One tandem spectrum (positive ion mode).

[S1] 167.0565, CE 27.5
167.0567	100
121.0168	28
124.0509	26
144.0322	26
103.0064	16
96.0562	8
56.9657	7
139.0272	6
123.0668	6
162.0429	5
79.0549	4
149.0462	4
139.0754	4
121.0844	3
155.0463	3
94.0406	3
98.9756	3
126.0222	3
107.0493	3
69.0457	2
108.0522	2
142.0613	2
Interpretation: Mass differences fit H2O to 149.0462, HNCO to 124.0509, CO2 to 123.0668. Fragment formulas: 149.0462 C6H5N4O+, 124.0509 C5H6N3O+, 123.0668 C5H7N4+, 96.0562 C4H6N3+. Likely formula C6H6N4O2 ([M+H]+, ion C6H7N4O2+).

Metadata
Source given for the study: Coffea arabica
Acquired on: Q Exactive
Dataset: Reference metabolome of Coffea arabica, several tissues, redundant spectra removed
